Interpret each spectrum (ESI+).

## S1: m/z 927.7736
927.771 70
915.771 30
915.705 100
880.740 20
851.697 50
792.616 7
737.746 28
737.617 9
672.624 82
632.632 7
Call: Ion formula probably C57H103N2O7+. Another ion of the same compound would help confirm this. (p = 0.66). It comes off at 8.9 min.

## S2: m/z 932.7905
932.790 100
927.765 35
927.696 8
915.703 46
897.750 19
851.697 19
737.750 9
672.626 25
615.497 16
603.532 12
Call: Losses from the precursor: H2O + NH3 to 897.750. The ion is C57H106NO8+. This scan alone may not settle the call. It comes off at 8.9 min.

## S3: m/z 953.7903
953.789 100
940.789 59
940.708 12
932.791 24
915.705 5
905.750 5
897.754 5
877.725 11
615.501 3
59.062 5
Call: Ion formula probably C59H105N2O7+. Another ion of the same compound would help confirm this. (p = 0.73). It comes off at 9.0 min.

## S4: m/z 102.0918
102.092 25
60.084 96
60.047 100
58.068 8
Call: Ion formula probably C5H12NO+. Some main peaks are unassigned, so the spectrum may be mixed. It comes off at 9.0 min.

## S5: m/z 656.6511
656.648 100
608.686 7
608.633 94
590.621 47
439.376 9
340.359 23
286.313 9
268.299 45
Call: Tentative formulas, best first: C41H86NO4+ (73% of fragment height). It comes off at 9.0 min.

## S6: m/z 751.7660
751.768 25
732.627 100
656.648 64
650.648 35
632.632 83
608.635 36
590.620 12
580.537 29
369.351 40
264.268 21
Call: Not annotated. It comes off at 9.0 min.

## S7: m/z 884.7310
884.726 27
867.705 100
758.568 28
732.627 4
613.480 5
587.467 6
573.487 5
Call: Losses from the precursor: NH3 to 867.705. Ion C55H98NO7+, likely [M+NH4]+ of C55H94O7; structure open. Likely class: Glycerolipids. (p = 0.93). It comes off at 9.0 min.

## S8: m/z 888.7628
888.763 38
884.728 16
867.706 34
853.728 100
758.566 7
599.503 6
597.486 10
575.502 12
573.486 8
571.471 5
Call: Losses from the precursor: H2O + NH3 to 853.728. Ion C55H102NO7+, likely [M+NH4]+ of C55H98O7; structure open. Likely class: Glycerolipids. This scan alone may not settle the call. (p = 0.90). It comes off at 9.0 min.

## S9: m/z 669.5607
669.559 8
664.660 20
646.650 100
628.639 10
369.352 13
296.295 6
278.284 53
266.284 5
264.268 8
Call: Ion formula probably C47H73O2+. This scan alone may not settle the call. Some main peaks are unassigned, so the spectrum may be mixed. It comes off at 9.1 min.

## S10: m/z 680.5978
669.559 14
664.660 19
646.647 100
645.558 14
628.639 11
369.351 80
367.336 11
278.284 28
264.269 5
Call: Losses from the precursor: H2O + NH3 to 645.558. Peaks explained: 645.558 C45H73O2+, 369.351 C27H45+, 278.284 C19H36N+. The ion is C45H78NO3+. Some main peaks are unassigned, so the spectrum may be mixed. It comes off at 9.1 min.

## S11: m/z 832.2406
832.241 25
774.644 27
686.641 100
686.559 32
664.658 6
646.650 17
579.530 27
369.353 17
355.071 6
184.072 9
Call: Likely siloxane background ion. This scan alone may not settle the call. (p = 0.93). It comes off at 9.1 min.

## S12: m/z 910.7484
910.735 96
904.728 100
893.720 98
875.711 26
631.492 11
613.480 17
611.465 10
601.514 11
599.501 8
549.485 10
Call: Losses from the precursor: NH3 to 893.720, H2O + NH3 to 875.711. The ion is C57H100NO7+. Likely class: Glycerolipids. This scan alone may not settle the call. (p = 0.93). It comes off at 9.1 min.

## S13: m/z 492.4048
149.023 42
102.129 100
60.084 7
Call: Ion formula probably C30H54NO4+. This scan alone may not settle the call. Some main peaks are unassigned, so the spectrum may be mixed. It comes off at 9.1 min.

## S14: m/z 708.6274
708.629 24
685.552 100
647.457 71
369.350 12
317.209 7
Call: Ion formula probably C47H82NO3+. This scan alone may not settle the call. Some main peaks are unassigned, so the spectrum may be mixed. It comes off at 9.1 min.

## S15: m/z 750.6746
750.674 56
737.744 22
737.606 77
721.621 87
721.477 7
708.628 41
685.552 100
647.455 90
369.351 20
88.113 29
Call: Losses from the precursor: C3H6 to 708.628. Low-mass fragments fit 88.113 C5H14N+. It comes off at 9.1 min.

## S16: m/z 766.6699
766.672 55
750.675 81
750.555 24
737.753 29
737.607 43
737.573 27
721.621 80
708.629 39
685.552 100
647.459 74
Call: Unknown. It comes off at 9.1 min.

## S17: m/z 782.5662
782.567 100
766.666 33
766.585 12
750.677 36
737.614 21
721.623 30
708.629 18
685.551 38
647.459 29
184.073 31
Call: Ion formula probably C44H81NO8P+. This scan alone may not settle the call. It comes off at 9.1 min.

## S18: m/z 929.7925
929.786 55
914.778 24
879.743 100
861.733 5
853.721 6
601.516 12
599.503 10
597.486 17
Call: The ion is C57H105N2O7+. Another ion of the same compound would help confirm this. It comes off at 9.1 min.

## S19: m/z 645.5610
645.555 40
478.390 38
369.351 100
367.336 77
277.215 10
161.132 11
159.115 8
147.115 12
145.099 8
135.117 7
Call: A weak lead: CE 18:4, C45H72O2, [M+H]+. (p = 0.57). It comes off at 9.1 min.

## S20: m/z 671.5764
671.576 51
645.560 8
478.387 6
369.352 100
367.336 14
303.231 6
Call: Probably CE 20:5, C47H74O2, as [M+H]+. (p = 0.75). It comes off at 9.1 min.

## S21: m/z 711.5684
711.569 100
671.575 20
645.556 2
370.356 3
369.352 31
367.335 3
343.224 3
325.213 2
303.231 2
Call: Main product ions: 369.352 C27H45+, 343.224 C20H32NaO3+. Probably CE 20:4;O, C47H76O3, as [M+Na]+. (p = 0.83). It comes off at 9.2 min.

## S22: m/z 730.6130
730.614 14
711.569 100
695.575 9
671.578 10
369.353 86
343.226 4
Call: Fragment formulas: 695.575 C49H75O2+, 671.578 C47H75O2+, 369.353 C27H45+. Ion formula probably C49H80NO3+. It comes off at 9.2 min.

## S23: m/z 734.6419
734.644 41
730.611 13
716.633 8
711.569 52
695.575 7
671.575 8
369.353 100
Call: Ion formula probably C49H84NO3+. This scan alone may not settle the call. (p = 0.70). It comes off at 9.2 min.
Chance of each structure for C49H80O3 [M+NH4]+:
  CCCCCc1oc(C=CCCCCCCCCC(=O)OC2CCC3(C)C(=CCC4C3CCC3(C)C(C(C)CCCC(C)C)CCC43)C2)c(C)c1C: 24%
  not listed: 76%

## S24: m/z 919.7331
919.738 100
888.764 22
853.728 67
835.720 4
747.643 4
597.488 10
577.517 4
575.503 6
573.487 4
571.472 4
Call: Ion formula probably C57H100NaO7+. It comes off at 9.2 min.

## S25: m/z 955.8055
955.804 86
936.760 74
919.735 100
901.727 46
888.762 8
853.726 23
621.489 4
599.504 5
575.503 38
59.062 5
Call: Ion formula probably C59H107N2O7+. Another ion of the same compound would help confirm this. Some main peaks are unassigned, so the spectrum may be mixed. It comes off at 9.2 min.

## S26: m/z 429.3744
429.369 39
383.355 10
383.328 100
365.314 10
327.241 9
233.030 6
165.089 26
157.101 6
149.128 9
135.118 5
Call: Ion formula probably C29H49O2+. This scan alone may not settle the call. It comes off at 9.2 min.

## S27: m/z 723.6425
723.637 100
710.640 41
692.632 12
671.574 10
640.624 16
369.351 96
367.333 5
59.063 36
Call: Ion formula probably C47H83N2O3+. Another ion of the same compound would help confirm this. (p = 0.64). It comes off at 9.2 min.

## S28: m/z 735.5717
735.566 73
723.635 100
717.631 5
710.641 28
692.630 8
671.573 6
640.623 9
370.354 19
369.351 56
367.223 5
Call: Ion formula probably C49H76NaO3+. Another ion of the same compound would help confirm this. It comes off at 9.2 min.

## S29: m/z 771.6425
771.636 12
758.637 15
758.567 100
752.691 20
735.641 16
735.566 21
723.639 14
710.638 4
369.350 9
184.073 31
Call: Ion formula probably C44H88N2O6P+. Some main peaks are unassigned, so the spectrum may be mixed. It comes off at 9.2 min.

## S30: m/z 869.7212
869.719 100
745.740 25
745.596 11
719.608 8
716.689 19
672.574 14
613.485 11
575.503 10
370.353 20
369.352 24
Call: Ion formula probably C55H97O7+. Another ion of the same compound would help confirm this. It comes off at 9.3 min.

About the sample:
Organism: Homo sapiens
Material: plasma
Project: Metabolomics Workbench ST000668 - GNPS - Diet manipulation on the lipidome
